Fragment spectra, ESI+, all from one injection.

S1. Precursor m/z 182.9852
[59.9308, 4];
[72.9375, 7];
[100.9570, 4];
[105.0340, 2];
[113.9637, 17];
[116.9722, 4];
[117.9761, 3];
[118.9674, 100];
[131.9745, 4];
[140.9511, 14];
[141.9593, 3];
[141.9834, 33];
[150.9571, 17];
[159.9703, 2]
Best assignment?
Likely inorganic or metal-containing ion. Confidence 0.80. Elutes at 5.7 min.

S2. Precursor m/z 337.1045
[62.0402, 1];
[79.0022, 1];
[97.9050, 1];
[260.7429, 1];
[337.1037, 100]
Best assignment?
Tentative composition C18H18NaO5+. Elutes at 5.8 min.

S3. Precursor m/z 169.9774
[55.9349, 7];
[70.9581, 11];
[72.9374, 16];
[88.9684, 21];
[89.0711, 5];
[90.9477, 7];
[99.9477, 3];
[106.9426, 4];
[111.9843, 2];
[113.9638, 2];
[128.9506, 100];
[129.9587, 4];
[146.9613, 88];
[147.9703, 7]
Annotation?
Likely inorganic or metal-containing ion. Confidence 0.80. Elutes at 5.8 min.

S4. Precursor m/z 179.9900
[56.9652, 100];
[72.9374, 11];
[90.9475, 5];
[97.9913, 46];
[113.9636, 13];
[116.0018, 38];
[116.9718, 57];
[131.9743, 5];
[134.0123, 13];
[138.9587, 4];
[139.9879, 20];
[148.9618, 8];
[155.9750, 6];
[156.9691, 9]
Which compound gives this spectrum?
Likely inorganic or metal-containing ion. Confidence 0.80. Elutes at 5.9 min.

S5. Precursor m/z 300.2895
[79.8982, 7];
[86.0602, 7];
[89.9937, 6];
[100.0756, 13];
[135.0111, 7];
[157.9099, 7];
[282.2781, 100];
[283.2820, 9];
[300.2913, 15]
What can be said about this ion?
A weak lead: SPB 18:1;O2, C18H37NO2, [M+H]+. Confidence 0.57. Elutes at 5.9 min.
Peaks:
m/z 86.0602 C4H8NO+
m/z 100.0756 C5H10NO+
m/z 282.2781 C18H36NO+ loss of H2O
m/z 300.2913 C18H38NO2+ precursor

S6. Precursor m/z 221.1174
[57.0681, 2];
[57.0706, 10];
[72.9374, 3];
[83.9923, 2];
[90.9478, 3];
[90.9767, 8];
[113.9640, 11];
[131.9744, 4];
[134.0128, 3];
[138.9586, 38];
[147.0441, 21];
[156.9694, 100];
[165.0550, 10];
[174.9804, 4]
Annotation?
C13H17O3+; most likely C13H16O3 as [M+H]+. No structure assigned. Much of the strong signal is not assigned to this ion. Elutes at 5.9 min.

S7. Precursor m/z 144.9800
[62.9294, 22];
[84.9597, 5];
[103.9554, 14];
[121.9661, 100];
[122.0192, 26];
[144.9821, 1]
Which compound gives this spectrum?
Likely inorganic or metal-containing ion. Confidence 0.80. Elutes at 6.0 min.

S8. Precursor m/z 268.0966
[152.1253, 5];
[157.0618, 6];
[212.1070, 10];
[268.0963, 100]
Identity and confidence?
Ion formula C16H14NO3+; adduct and structure open. Elutes at 6.0 min.

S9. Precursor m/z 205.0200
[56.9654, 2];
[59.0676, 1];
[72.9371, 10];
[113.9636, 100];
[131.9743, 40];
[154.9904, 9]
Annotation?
Likely inorganic or metal-containing ion. Confidence 0.80. Elutes at 6.0 min.

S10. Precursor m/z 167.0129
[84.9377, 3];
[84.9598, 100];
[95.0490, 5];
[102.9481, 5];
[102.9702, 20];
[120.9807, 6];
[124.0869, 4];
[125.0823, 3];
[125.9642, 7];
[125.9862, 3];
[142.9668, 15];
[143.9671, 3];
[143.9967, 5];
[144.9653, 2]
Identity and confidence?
Likely inorganic or metal-containing ion. Confidence 0.80. Elutes at 6.0 min.

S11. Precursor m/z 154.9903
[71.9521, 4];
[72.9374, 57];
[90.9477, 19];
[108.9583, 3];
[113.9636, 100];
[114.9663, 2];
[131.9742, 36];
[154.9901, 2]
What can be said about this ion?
Likely inorganic or metal-containing ion. Confidence 0.80. Elutes at 6.1 min.

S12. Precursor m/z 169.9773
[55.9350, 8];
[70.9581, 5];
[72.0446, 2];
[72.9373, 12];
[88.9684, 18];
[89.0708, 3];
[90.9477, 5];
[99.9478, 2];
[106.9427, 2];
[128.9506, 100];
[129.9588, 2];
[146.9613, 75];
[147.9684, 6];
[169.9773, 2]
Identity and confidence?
Likely inorganic or metal-containing ion. Confidence 0.80. Elutes at 6.1 min.

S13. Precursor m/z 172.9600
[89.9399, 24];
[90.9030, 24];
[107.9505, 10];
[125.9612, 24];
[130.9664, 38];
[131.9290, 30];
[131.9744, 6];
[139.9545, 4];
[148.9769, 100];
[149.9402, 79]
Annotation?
Likely inorganic or metal-containing ion. Confidence 0.80. Elutes at 6.2 min.

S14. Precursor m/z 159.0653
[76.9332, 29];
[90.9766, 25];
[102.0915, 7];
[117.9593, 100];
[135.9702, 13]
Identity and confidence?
Likely inorganic or metal-containing ion. Confidence 0.80. Elutes at 6.2 min.

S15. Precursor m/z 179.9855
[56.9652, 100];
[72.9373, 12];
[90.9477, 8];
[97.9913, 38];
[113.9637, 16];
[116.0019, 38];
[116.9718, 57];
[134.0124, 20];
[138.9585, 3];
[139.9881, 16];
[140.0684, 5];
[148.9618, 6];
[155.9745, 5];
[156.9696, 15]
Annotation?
Likely inorganic or metal-containing ion. Confidence 0.80. Elutes at 6.2 min.

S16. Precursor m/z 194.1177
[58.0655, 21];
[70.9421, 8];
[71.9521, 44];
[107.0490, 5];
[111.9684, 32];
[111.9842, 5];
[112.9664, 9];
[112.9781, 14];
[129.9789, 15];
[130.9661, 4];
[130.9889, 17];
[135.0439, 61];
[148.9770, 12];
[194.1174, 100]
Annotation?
C11H16NO2+; most likely C11H16NO2 as [M]+. No structure assigned. Elutes at 6.3 min.

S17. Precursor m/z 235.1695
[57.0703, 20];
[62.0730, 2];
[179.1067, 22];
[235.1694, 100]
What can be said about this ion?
[M+H]+ of C15H22O2; probably 3,5-Ditert-butyl-4-hydroxybenzaldehyde, CC(C)(C)c1cc(C=O)cc(C(C)(C)C)c1O or a near isomer. Confidence 0.83. Elutes at 6.3 min.
Peaks:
m/z 57.0703 C4H9+
m/z 179.1067 C11H15O2+ loss of C4H8
m/z 235.1694 C15H23O2+ precursor
Chance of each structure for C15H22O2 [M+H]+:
48% 3,5-Ditert-butyl-4-hydroxybenzaldehyde, CC(C)(C)c1cc(C=O)cc(C(C)(C)C)c1O
12% 3,5-Di-tert-butylsalicylaldehyde, CC(C)(C)c1cc(C=O)c(O)c(C(C)(C)C)c1
40% not listed

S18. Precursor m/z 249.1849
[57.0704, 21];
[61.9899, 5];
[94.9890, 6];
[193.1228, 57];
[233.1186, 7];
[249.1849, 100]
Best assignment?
[M+H]+ of C16H24O2; best candidate, uncertain: 3',5'-Bis(tert-butyl)-4'-hydroxyacetophenone, CC(=O)c1cc(C(C)(C)C)c(O)c(C(C)(C)C)c1. Confidence 0.51. Elutes at 6.3 min.
Peaks:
m/z 57.0704 C4H9+
m/z 193.1228 C12H17O2+ loss of C4H8
m/z 249.1849 C16H25O2+ precursor
Chance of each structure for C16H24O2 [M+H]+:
51% 3',5'-Bis(tert-butyl)-4'-hydroxyacetophenone, CC(=O)c1cc(C(C)(C)C)c(O)c(C(C)(C)C)c1
12% 4-tert-butyl-3-methoxy-2-(3-methylbut-2-enyl)phenol, COc1c(C(C)(C)C)ccc(O)c1CC=C(C)C
3% 1-(3,5-ditert-butyl-2-hydroxyphenyl)ethanone, CC(=O)c1cc(C(C)(C)C)cc(C(C)(C)C)c1O
34% not listed

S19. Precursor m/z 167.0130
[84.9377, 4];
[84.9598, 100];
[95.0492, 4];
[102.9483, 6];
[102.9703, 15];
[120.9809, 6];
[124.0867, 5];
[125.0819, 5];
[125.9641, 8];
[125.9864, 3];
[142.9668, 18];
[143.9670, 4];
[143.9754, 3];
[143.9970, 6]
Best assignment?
Likely inorganic or metal-containing ion. Confidence 0.80. Elutes at 6.3 min.

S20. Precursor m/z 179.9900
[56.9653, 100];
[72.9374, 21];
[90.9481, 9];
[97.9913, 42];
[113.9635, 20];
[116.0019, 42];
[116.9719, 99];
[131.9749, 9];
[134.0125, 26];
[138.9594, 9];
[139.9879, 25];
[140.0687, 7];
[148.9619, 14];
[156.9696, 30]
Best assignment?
Likely inorganic or metal-containing ion. Confidence 0.80. Elutes at 6.4 min.

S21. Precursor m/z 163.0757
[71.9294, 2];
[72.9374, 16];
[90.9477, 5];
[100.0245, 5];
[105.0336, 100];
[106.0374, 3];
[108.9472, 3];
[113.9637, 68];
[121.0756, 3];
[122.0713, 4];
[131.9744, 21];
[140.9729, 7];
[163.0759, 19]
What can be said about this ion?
Ion formula C10H11O2+; adduct and structure open. Elutes at 6.5 min.

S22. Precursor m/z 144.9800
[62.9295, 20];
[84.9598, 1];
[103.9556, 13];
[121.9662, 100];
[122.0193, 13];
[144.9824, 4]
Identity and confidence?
Likely inorganic or metal-containing ion. A better scan would help confirm this. Confidence 0.78. Elutes at 6.5 min.

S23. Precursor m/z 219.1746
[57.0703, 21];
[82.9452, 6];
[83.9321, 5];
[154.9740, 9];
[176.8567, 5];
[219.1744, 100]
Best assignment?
Ion formula C15H23O+; adduct and structure open. A better scan would help confirm this. Elutes at 6.5 min.

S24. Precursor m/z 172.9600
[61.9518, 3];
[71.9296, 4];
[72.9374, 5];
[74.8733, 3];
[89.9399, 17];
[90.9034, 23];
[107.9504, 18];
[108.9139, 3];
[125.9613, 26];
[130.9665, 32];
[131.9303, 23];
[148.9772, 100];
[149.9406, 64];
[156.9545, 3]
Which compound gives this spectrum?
Likely inorganic or metal-containing ion. Confidence 0.80. Elutes at 6.6 min.

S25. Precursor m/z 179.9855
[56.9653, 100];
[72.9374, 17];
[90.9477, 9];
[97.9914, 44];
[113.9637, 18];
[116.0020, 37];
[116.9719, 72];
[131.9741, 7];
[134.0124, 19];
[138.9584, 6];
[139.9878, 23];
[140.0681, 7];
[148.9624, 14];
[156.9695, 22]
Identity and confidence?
Likely inorganic or metal-containing ion. Confidence 0.80. Elutes at 6.6 min.

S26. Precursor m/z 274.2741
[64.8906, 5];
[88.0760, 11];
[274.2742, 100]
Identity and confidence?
Ion formula C16H36NO2+; adduct and structure open. A better scan would help confirm this. Confidence 0.98. Elutes at 6.6 min.
Peaks:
m/z 88.0760 C4H10NO+
m/z 274.2742 C16H36NO2+ precursor
Chance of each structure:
30% Palmitic acid, CCCCCCCCCCCCCCCC(=O)O as [M+NH4]+
18% Lauryldiethanolamine, CCCCCCCCCCCCN(CCO)CCO as [M+H]+
52% not listed

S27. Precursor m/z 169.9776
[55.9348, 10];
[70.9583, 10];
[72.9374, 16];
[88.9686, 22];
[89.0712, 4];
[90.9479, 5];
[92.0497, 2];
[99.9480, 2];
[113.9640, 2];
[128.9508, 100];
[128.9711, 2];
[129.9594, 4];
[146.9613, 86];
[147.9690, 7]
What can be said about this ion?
Likely inorganic or metal-containing ion. Confidence 0.80. Elutes at 6.7 min.

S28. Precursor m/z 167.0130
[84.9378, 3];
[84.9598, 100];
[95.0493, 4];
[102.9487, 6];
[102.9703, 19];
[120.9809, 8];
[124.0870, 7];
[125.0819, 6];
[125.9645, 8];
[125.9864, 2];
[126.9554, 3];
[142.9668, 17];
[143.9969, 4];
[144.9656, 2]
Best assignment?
Likely inorganic or metal-containing ion. Confidence 0.80. Elutes at 6.7 min.

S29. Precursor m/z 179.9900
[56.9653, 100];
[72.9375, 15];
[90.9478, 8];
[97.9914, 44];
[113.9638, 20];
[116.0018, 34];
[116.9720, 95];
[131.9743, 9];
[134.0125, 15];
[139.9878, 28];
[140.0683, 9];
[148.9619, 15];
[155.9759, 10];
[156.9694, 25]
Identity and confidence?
Likely inorganic or metal-containing ion. Confidence 0.80. Elutes at 6.8 min.

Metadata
Organism or sample type: Rattus
MS platform: Q Exactive
Preparation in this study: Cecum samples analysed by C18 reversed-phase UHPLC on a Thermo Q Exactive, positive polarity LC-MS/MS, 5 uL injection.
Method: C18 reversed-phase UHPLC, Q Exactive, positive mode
Run type: standard
Material: standard mix
Data set: SEED - Rat Cecum
Repository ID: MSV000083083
